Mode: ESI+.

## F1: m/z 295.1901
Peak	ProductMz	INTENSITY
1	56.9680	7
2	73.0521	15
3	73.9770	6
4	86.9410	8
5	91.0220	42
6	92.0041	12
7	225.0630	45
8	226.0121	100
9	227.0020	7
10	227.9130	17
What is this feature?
Reads as siloxane background ion. A better scan would help confirm this. Confidence 0.93. Elutes at 46.2 min.

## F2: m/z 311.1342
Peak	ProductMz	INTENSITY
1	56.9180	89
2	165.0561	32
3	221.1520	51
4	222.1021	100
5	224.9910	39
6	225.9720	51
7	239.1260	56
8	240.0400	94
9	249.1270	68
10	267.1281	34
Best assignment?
Reads as siloxane background ion. A better scan would help confirm this. Confidence 0.93. Elutes at 46.2 min.

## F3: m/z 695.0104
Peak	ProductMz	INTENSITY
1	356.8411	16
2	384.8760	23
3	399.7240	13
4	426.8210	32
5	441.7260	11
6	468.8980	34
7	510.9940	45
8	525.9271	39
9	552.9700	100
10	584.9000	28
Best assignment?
Reads as inorganic or metal-containing ion. Confidence 0.65. Elutes at 46.1 min.

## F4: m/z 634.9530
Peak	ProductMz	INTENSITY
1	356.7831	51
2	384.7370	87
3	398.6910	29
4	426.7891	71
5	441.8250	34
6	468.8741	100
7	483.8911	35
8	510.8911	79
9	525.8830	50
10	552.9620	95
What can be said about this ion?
Reads as inorganic or metal-containing ion. Confidence 0.65. Elutes at 46.2 min.

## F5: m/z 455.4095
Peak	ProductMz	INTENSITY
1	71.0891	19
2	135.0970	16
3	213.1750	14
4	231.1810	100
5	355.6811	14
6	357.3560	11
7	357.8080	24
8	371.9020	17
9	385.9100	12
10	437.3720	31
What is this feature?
Tentative composition C28H55O4+. This ion alone may not settle the call. Much of the strong signal is not assigned to this ion. Elutes at 46.2 min.

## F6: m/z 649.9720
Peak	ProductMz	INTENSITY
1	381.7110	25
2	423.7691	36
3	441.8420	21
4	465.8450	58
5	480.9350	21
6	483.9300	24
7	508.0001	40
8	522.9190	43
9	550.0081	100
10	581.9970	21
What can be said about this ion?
Reads as inorganic or metal-containing ion. Confidence 0.65. Elutes at 46.1 min.

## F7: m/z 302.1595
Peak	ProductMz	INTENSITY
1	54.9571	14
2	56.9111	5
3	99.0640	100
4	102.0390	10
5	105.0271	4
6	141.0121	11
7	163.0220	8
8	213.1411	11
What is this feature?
The ion is C14H24NO6+. A better scan would help confirm this. Elutes at 46.1 min.

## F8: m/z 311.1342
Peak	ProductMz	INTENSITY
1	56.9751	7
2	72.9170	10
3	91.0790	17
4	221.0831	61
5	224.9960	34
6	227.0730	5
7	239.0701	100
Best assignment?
Reads as siloxane background ion. A better scan would help confirm this. Confidence 0.93. Elutes at 46.1 min.

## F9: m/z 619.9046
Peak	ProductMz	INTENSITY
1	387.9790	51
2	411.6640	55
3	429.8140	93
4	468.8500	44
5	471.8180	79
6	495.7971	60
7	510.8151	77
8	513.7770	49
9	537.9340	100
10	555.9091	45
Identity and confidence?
Reads as inorganic or metal-containing ion. Confidence 0.65. Elutes at 46.1 min.

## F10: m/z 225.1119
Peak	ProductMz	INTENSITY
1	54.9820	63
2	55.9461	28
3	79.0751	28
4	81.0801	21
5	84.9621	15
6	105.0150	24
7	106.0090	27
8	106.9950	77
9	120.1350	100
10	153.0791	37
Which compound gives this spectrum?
The ion is C12H17O4+. A better scan would help confirm this. Much of the strong signal is not assigned to this ion. Elutes at 46.1 min.

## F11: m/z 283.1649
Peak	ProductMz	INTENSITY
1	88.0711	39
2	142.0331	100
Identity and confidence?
Tentative composition C14H23N2O4+. A better scan would help confirm this. Much of the strong signal is not assigned to this ion. Elutes at 46.2 min.

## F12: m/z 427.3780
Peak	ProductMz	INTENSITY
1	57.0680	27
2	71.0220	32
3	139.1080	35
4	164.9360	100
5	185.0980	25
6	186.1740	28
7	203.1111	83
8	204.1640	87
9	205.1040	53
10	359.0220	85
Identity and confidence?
The ion is C26H51O4+. A better scan would help confirm this. Much of the strong signal is not assigned to this ion. Elutes at 46.2 min.

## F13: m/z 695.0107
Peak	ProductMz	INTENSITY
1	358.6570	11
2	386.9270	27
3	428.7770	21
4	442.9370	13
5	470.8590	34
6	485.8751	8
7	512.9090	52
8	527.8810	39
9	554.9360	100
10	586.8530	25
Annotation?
Reads as inorganic or metal-containing ion. Confidence 0.65. Elutes at 46.2 min.

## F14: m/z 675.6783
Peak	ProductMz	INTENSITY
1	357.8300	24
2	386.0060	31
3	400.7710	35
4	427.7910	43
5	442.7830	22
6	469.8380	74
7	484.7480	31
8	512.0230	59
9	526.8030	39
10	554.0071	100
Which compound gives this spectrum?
Reads as inorganic or metal-containing ion. Confidence 0.65. Elutes at 46.1 min.

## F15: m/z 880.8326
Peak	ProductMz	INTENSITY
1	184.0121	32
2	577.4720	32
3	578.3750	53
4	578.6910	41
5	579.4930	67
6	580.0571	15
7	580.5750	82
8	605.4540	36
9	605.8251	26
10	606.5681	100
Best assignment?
Tentative composition C55H110NO6+. Elutes at 46.1 min.

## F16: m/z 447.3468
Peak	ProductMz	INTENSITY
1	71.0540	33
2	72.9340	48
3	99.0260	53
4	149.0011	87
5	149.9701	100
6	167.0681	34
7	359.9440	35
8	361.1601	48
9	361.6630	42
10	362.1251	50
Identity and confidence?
The ion is C28H47O4+. A better scan would help confirm this. Much of the strong signal is not assigned to this ion. Elutes at 46.1 min.

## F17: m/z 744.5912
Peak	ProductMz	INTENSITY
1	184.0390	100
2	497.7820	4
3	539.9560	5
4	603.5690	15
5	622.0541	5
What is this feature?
Tentative composition C42H83NO7P+. Elutes at 46.1 min.
Peaks:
- 603.5690 C40H75O3+
- 184.0390 C11H6NO2+

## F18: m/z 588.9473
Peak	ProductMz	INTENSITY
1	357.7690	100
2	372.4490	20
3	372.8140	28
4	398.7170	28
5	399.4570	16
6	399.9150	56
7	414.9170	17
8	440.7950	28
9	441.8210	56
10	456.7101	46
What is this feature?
Reads as inorganic or metal-containing ion. Confidence 0.65. Elutes at 46.2 min.

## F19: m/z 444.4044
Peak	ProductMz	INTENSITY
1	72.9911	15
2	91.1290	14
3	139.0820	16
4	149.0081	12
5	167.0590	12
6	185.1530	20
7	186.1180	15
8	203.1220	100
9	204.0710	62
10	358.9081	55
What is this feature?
Tentative composition C26H54NO4+. Much of the strong signal is not assigned to this ion. Elutes at 46.1 min.

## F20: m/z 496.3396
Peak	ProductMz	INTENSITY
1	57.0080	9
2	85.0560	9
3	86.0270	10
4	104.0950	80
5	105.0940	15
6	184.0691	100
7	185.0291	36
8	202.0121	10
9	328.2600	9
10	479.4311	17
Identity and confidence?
Tentative composition C24H51NO7P+. Much of the strong signal is not assigned to this ion. Elutes at 46.1 min.

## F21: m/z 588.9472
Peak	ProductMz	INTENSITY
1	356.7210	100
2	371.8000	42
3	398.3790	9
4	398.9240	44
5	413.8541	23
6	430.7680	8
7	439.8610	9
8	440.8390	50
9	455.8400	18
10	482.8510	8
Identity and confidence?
Reads as inorganic or metal-containing ion. Confidence 0.65. Elutes at 46.1 min.

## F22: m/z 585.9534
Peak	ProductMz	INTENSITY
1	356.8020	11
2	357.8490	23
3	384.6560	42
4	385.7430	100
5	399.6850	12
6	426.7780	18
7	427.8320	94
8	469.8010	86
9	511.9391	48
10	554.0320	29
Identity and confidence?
Reads as inorganic or metal-containing ion. Confidence 0.65. Elutes at 46.1 min.

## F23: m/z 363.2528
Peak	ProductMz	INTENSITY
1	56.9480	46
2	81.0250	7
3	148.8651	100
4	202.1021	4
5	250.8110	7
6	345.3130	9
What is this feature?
The ion is C22H35O4+. A better scan would help confirm this. Much of the strong signal is not assigned to this ion. Elutes at 46.1 min.

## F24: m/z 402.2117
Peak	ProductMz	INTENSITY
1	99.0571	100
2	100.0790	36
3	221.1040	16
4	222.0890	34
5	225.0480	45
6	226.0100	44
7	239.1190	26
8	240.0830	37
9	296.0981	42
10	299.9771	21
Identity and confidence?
Reads as siloxane background ion. A better scan would help confirm this. Confidence 0.93. Elutes at 46.1 min.

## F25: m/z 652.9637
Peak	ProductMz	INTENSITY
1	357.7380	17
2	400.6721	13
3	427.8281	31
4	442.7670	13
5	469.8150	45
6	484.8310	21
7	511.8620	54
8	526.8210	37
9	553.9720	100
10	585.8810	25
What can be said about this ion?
Reads as inorganic or metal-containing ion. Confidence 0.65. Elutes at 46.1 min.

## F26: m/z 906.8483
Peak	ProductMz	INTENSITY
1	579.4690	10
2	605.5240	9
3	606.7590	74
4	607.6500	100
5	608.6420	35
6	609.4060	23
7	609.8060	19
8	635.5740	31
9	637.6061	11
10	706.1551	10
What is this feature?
Tentative composition C57H112NO6+. Elutes at 46.1 min.

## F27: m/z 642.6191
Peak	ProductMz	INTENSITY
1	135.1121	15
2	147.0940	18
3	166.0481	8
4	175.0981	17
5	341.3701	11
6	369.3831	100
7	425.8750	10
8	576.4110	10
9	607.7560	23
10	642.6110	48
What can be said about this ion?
Tentative composition C43H80NO2+. Much of the strong signal is not assigned to this ion. Elutes at 46.1 min.

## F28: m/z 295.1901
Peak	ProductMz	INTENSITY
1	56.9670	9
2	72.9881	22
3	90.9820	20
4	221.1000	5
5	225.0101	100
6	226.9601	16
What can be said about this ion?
Reads as siloxane background ion. A better scan would help confirm this. Confidence 0.93. Elutes at 46.1 min.

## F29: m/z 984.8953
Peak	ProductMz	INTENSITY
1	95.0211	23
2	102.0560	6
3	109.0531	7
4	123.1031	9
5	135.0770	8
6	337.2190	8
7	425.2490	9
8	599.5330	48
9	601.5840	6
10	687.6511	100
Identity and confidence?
Tentative composition C63H118NO6+. Confidence 0.88. Elutes at 46.1 min.
Peaks:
- 687.6511 C45H85NO3+•

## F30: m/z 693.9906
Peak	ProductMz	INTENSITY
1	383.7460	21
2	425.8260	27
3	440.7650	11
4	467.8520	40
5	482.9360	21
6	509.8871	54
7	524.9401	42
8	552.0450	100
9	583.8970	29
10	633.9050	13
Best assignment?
Reads as inorganic or metal-containing ion. Confidence 0.65. Elutes at 46.1 min.

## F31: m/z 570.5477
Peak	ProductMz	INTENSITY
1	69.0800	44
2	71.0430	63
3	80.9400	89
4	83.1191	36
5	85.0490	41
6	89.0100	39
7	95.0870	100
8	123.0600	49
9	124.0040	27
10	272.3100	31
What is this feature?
Formula: undetermined. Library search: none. Elutes at 46.1 min.

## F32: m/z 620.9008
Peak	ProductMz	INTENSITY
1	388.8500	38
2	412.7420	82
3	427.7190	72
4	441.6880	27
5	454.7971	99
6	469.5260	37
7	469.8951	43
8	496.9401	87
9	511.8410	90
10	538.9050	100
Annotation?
Reads as inorganic or metal-containing ion. Confidence 0.65. Elutes at 46.1 min.

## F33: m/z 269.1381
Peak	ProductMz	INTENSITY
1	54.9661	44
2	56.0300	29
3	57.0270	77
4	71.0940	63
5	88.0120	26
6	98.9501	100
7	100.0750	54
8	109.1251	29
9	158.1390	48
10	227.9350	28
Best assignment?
Formula: undetermined. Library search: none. Elutes at 46.1 min.

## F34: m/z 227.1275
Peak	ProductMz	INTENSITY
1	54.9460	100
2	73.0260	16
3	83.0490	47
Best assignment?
The ion is C12H19O4+. A better scan would help confirm this. Much of the strong signal is not assigned to this ion. Elutes at 46.2 min.

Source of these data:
Organism: Homo sapiens
MS platform: Orbitrap Eclipse
Preparation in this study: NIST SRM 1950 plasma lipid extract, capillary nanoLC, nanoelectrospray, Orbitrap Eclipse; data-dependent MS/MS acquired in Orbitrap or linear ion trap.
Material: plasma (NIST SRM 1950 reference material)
Method: MS/MS in quadrupole linear ion trap
Data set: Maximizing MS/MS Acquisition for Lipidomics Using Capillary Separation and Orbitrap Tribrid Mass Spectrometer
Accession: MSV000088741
